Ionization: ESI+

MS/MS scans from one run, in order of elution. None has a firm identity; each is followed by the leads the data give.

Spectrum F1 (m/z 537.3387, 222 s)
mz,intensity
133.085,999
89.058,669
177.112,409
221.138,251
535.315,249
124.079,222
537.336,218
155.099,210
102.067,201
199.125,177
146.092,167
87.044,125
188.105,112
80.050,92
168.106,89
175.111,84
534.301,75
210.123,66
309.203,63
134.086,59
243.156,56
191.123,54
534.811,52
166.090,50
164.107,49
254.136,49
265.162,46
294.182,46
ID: Best ion formula, uncertain: C27H54O6PS+. A better scan would help confirm this.

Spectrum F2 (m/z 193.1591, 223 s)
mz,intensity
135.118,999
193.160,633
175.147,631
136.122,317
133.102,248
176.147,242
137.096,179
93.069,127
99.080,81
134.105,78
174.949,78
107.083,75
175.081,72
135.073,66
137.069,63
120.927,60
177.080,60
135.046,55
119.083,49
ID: Mass differences fit C4H8 to 137.096. Small ions: 137.096 C9H13O+. No formula scored well. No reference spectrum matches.

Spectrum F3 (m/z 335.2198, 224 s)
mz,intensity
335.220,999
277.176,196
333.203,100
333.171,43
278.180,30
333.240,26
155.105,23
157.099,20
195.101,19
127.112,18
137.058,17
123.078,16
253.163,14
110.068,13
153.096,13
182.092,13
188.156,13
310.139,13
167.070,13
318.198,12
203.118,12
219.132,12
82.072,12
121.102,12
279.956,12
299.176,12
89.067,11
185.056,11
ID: Best ion formula, uncertain: C18H32NaO4+. A better scan would help confirm this.

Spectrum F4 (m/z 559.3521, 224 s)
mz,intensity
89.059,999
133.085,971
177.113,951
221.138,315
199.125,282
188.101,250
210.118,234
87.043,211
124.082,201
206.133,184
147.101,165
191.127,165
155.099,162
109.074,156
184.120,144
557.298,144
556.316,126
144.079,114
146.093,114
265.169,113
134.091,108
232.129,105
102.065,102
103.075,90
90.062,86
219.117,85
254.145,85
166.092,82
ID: Best ion formula, uncertain: C25H52NO12+. What was isolated is the M+1 isotope of that ion.

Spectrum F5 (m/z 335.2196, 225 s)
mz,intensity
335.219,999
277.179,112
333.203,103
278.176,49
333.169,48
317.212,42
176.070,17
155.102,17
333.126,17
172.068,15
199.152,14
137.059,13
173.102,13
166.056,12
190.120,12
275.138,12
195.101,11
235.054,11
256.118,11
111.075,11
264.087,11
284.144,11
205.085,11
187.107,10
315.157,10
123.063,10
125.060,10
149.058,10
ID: Best ion formula, uncertain: C18H32NaO4+.

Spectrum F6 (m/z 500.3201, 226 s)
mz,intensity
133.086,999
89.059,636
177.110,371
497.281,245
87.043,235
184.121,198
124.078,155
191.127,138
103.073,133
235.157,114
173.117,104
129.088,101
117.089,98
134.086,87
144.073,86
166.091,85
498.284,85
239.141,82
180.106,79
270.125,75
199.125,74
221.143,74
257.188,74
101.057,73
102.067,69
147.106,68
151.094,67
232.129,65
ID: Best ion formula, uncertain: C26H46NO8+. A better scan would help confirm this.

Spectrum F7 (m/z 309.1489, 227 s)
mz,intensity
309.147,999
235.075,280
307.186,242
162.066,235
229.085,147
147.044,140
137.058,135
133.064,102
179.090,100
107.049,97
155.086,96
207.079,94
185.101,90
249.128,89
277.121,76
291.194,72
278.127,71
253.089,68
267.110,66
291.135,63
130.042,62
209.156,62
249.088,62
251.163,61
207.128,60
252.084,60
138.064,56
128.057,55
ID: Best ion formula, uncertain: C20H21O3+.

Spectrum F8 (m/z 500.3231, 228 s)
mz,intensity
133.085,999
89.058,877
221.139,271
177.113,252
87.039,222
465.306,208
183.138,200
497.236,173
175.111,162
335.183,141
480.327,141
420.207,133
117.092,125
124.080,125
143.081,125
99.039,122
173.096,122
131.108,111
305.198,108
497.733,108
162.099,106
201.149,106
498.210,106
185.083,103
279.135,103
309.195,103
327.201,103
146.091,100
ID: Best ion formula, uncertain: C26H46NO8+. A better scan would help confirm this.

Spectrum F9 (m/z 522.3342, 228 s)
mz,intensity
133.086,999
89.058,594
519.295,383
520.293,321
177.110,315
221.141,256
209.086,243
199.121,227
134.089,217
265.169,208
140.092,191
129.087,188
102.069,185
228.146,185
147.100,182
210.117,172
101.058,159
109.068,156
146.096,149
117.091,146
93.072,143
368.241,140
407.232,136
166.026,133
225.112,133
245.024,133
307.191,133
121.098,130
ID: Small ions: 140.092 C5H10N5+, 133.086 C6H13O3+, 117.091 C6H13O2+. Possible markers: 133.086 (polyethylene glycol unit). No formula scored well. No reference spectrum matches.

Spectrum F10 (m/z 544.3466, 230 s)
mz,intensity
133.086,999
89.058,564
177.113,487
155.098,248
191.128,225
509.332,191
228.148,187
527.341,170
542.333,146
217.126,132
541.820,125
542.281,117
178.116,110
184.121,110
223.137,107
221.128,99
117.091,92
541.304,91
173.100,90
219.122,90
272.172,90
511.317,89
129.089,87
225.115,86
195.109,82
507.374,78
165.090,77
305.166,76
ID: Best ion formula, uncertain: C28H50NO9+. A better scan would help confirm this.

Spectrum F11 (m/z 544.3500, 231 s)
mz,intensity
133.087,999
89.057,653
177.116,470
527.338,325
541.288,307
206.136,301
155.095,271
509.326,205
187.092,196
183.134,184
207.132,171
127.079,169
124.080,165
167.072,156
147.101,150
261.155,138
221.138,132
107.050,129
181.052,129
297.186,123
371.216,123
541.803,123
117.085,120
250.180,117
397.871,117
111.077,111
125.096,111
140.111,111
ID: Best ion formula, uncertain: C28H50NO9+. A better scan would help confirm this.

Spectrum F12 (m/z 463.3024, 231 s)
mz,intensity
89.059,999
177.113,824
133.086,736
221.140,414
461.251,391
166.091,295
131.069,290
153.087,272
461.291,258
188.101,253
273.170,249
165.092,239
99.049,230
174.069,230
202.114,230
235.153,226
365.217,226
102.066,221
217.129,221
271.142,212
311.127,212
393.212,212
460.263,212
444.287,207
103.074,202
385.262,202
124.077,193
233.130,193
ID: Small ions: 133.086 C6H13O3+, 102.066 C3H8N3O+. Possible markers: 133.086 (polyethylene glycol unit). No formula scored well. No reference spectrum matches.

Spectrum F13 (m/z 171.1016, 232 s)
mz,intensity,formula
171.101,999,precursor
101.022,437,
99.042,381,
111.043,326,C6H7O2+ (C3H8O lost)
107.085,318,C8H11+ (CH2O2 + H2O lost)
125.096,143,C8H13O+ (CH2O2 lost)
83.048,114,C5H7O+ (C4H8O2 lost)
93.069,114,C7H9+ (C2H6O3 lost)
79.051,95,
81.068,94,
85.062,91,
115.037,88,
135.080,85,C9H11O+ (2 H2O lost)
153.091,52,C9H13O2+ (H2O lost)
97.029,45,C5H5O2+ (C4H10O lost)
129.051,36,
97.100,30,
91.054,26,C7H7+ (C2H8O3 lost)
99.006,26,
109.101,24,C8H13+ (CH2O3 lost)
119.034,22,
83.085,20,C6H11+ (C3H4O3 lost)
81.033,20,C5H5O+ (C4H10O2 lost)
93.029,20,
105.070,18,C8H9+ (CH6O3 lost)
95.049,16,
100.046,16,
117.070,16,
ID: Ion C9H15O3+, likely [M+H]+ of C9H14O3; structure open. Estimated probability 0.95.

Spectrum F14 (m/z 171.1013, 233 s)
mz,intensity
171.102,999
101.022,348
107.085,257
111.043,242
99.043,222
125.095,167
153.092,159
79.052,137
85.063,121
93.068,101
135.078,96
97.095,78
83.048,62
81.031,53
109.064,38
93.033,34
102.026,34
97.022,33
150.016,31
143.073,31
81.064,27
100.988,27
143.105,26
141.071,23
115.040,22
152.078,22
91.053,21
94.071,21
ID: Composition C9H15O3+; not identified further. A better scan would help confirm this.

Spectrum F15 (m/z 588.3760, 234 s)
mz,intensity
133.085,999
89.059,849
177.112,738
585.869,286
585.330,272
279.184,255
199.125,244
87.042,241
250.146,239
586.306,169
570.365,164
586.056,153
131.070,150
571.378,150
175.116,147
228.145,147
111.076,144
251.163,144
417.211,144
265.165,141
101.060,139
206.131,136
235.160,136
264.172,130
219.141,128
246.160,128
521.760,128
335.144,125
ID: Best ion formula, uncertain: C30H54NO10+. A better scan would help confirm this.

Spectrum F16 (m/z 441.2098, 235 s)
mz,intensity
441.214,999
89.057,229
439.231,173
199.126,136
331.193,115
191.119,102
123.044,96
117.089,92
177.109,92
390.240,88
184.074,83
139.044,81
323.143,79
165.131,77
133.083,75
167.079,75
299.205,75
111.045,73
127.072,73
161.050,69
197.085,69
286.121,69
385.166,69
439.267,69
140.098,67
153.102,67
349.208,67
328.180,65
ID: Small ions: 153.102 C8H13N2O+, 123.044 C7H7O2+. No formula scored well. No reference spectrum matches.

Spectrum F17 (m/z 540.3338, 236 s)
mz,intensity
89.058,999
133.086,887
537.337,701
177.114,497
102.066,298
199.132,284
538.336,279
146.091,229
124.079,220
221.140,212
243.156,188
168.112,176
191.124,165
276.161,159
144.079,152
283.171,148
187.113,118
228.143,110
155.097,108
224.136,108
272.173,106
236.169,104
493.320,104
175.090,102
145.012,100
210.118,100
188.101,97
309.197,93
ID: Small ions: 133.086 C6H13O3+, 102.066 C3H8N3O+. Possible markers: 133.086 (polyethylene glycol unit). No formula scored well. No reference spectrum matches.

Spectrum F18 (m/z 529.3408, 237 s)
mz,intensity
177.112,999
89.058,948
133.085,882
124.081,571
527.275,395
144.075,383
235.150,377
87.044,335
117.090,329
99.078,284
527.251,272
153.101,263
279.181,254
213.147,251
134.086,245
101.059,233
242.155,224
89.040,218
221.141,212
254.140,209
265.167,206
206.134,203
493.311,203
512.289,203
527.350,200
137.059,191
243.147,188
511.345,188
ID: Small ions: 101.059 C5H9O2+, 87.044 C4H7O2+. No formula scored well. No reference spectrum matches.

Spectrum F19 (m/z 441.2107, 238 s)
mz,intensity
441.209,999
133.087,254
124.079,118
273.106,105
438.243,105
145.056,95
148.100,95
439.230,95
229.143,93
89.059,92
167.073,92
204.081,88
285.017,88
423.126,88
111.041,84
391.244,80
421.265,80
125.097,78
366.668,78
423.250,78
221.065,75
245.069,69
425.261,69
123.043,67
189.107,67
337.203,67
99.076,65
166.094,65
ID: Best ion formula, uncertain: C21H30N4NaO5+. Another ion of the same compound would help confirm this.
